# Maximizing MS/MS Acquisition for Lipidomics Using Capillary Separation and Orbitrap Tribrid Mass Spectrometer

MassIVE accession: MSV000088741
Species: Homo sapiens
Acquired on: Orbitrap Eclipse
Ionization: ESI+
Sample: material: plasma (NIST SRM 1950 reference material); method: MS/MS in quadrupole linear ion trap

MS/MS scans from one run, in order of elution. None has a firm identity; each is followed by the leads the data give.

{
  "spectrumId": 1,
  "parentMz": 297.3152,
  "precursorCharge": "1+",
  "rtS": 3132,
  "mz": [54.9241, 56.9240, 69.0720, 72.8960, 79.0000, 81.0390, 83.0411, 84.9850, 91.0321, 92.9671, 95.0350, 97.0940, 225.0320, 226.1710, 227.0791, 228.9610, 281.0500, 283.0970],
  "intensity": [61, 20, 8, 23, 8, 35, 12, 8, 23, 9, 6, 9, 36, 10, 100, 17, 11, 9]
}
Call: No formula scored well. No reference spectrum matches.

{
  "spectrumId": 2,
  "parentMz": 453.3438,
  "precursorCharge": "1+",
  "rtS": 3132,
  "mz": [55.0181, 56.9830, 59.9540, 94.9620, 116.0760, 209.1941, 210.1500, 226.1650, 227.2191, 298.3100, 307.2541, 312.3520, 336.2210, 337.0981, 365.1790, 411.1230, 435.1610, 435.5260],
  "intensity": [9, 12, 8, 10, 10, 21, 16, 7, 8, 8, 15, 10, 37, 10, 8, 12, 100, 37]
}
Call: No formula scored well. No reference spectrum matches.

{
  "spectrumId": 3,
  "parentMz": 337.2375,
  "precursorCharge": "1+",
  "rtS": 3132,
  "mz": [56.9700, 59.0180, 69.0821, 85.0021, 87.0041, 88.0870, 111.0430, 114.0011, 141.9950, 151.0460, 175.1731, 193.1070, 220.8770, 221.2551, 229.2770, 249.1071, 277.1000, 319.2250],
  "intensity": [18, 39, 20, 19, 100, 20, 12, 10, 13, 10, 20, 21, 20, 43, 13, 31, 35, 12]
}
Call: Tentative composition C20H33O4+. Some main peaks are unassigned, so the spectrum may be mixed.

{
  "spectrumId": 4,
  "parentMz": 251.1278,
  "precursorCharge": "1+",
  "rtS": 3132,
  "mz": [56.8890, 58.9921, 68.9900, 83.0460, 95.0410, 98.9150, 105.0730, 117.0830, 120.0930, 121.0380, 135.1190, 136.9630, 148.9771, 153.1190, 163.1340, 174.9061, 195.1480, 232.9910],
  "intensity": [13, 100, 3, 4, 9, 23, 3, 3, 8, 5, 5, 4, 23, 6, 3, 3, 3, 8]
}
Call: Tentative composition C14H19O4+. This ion alone may not settle the call. Some main peaks are unassigned, so the spectrum may be mixed.

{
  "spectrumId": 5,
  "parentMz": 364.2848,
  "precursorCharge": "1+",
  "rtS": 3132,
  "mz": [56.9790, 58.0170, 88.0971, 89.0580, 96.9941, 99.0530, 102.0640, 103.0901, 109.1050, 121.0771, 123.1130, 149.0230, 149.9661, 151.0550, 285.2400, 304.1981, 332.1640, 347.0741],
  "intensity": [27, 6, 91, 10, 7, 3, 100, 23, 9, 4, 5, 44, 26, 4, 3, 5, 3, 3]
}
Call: Tentative composition C22H38NO3+. Some main peaks are unassigned, so the spectrum may be mixed.

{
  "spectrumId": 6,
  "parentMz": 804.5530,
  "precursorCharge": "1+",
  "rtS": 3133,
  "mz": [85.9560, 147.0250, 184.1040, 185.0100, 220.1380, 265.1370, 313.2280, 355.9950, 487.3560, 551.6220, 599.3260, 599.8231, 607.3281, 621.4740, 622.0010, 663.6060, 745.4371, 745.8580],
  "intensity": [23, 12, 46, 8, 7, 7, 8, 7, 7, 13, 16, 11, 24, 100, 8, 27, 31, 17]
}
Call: Tentative composition C44H80NNaO8P+. This scan alone may not settle the call. Some main peaks are unassigned, so the spectrum may be mixed.

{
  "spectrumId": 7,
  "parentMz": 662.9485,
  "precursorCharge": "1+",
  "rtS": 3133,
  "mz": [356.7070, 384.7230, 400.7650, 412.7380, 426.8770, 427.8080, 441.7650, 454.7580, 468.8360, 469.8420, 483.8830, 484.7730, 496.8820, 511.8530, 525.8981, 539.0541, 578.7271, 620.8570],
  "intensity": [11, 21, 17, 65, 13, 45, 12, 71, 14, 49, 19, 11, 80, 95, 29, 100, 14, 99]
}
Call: Reads as inorganic or metal-containing ion. (p = 0.65)

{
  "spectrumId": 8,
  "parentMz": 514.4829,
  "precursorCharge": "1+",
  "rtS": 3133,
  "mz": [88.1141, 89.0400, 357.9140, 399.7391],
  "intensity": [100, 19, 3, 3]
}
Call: Tentative composition C31H64NO4+. Some main peaks are unassigned, so the spectrum may be mixed.

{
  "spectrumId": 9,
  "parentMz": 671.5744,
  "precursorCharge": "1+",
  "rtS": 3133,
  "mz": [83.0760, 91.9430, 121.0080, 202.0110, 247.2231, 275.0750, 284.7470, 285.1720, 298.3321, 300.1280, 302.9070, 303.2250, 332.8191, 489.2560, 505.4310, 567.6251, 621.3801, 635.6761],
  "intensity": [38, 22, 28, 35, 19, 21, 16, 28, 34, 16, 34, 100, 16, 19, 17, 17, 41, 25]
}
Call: Tentative composition C45H76NaO2+. This ion alone may not settle the call.

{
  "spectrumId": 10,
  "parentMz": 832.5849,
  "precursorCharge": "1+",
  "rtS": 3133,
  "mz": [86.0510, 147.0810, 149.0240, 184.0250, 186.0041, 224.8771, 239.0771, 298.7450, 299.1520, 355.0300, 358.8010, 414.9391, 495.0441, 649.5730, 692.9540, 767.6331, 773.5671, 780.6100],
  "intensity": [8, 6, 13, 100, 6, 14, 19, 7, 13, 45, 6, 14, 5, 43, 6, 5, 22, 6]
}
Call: Tentative composition C48H83NO8P+.

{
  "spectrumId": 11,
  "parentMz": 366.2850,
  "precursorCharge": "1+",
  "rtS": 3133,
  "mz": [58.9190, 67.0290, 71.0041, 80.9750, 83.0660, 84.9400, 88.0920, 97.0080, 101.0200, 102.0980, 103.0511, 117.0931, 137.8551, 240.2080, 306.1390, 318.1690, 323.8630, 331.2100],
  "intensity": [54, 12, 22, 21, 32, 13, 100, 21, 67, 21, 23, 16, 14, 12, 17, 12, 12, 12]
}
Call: Tentative composition C18H40NO6+. This scan alone may not settle the call. Some main peaks are unassigned, so the spectrum may be mixed.

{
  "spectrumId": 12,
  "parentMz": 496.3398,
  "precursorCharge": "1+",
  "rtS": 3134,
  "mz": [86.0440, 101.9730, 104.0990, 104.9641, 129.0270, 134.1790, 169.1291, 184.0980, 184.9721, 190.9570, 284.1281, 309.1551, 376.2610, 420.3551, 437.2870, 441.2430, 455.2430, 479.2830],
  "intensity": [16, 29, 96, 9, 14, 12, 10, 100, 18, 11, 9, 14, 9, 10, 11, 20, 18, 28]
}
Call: Tentative composition C24H51NO7P+. This scan alone may not settle the call. Some main peaks are unassigned, so the spectrum may be mixed.

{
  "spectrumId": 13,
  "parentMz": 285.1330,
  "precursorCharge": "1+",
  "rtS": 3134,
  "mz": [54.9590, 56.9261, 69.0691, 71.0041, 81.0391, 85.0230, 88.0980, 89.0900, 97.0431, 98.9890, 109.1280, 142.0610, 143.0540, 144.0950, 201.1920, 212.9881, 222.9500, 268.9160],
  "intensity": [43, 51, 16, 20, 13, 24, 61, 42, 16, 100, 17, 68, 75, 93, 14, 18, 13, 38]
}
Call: No formula scored well. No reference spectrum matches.

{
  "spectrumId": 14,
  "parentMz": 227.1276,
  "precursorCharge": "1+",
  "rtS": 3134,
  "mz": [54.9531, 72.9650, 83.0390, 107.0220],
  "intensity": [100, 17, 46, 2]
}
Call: Composition C12H19O4+; not identified further. This scan alone may not settle the call. Some main peaks are unassigned, so the spectrum may be mixed.

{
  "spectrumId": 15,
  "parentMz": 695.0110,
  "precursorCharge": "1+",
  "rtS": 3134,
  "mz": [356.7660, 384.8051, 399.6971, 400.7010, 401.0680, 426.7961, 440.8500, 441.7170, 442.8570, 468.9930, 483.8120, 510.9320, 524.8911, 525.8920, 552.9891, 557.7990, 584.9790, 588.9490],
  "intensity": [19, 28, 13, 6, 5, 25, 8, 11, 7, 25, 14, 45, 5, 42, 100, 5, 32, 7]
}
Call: Reads as inorganic or metal-containing ion. (p = 0.65)

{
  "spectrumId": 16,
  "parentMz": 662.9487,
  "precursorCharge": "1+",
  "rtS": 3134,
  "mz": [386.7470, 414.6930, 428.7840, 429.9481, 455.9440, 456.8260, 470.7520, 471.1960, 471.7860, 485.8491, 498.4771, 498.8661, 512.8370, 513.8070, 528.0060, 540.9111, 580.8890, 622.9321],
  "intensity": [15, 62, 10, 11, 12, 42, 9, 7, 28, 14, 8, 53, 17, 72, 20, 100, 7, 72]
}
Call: Reads as inorganic or metal-containing ion. (p = 0.65)

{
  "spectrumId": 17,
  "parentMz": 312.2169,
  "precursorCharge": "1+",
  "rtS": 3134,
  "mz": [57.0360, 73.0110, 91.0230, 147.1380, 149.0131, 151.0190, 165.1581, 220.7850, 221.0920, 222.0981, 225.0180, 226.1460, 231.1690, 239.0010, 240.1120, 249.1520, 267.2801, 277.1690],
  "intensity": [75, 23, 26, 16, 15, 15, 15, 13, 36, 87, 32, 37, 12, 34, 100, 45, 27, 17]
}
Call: Tentative composition C17H30NO4+. Some main peaks are unassigned, so the spectrum may be mixed.

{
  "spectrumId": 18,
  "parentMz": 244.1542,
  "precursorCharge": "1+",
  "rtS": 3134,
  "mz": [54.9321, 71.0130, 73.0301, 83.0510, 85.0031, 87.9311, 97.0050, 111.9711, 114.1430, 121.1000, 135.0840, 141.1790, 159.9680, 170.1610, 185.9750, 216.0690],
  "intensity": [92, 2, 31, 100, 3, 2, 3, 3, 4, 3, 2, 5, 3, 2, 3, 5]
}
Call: Tentative composition C12H22NO4+. Some main peaks are unassigned, so the spectrum may be mixed.

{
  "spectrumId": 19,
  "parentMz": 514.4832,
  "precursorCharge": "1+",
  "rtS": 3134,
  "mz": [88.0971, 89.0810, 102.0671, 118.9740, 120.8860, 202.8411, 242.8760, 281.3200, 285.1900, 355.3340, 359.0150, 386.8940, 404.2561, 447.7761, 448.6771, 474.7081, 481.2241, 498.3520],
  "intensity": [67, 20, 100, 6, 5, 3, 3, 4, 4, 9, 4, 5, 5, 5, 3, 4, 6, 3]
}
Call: Tentative composition C31H64NO4+. (p = 0.58).
Annotated peaks: 281.3200 C20H41+

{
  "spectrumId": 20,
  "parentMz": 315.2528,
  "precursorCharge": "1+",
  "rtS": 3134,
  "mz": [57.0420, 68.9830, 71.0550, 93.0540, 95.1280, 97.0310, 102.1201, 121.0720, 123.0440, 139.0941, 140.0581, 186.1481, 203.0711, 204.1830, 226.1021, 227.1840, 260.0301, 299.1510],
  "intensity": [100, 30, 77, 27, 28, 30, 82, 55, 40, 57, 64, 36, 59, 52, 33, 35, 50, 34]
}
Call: No formula scored well. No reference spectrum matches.

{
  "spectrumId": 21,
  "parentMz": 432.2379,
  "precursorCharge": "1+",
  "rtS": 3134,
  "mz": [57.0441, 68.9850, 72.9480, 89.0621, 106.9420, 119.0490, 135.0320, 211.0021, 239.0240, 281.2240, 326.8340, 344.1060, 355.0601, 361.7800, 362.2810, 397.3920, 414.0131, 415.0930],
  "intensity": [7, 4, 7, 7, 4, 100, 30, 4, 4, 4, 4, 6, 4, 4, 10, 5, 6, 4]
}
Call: Tentative composition C24H34NO6+. (p = 0.78).
Annotated peaks: 135.0320 C7H5NO2+• | 119.0490 C8H7O+

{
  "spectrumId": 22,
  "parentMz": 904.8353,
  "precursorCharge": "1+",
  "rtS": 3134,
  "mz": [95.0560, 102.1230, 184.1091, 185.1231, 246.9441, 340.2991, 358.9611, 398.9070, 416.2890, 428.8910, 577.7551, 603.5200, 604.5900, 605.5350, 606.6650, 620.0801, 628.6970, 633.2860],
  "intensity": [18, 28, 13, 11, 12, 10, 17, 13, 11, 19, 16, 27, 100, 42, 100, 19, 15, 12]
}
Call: Tentative composition C57H110NO6+. This scan alone may not settle the call.

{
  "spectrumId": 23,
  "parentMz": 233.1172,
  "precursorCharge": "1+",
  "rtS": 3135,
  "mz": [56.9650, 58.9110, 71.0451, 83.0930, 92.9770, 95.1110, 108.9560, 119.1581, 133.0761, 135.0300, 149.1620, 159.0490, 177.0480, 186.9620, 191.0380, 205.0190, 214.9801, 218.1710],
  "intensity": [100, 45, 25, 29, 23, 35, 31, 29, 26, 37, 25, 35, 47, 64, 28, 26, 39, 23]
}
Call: Tentative composition C14H17O3+. This scan alone may not settle the call. Some main peaks are unassigned, so the spectrum may be mixed.

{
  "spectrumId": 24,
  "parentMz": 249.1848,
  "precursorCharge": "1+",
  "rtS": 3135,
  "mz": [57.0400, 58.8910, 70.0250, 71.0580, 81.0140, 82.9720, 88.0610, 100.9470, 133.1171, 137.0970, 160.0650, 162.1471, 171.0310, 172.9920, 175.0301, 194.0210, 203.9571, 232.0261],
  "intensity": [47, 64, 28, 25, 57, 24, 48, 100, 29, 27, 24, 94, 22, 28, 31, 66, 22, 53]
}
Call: Tentative composition C16H25O2+. This scan alone may not settle the call. Some main peaks are unassigned, so the spectrum may be mixed.

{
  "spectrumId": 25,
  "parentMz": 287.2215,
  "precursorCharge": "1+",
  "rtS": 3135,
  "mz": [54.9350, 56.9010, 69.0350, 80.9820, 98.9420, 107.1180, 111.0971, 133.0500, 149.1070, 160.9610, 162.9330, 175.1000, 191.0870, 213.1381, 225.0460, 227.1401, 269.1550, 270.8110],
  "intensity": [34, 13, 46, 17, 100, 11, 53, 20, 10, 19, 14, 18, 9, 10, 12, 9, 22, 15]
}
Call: Tentative composition C16H31O4+. This scan alone may not settle the call. Some main peaks are unassigned, so the spectrum may be mixed.
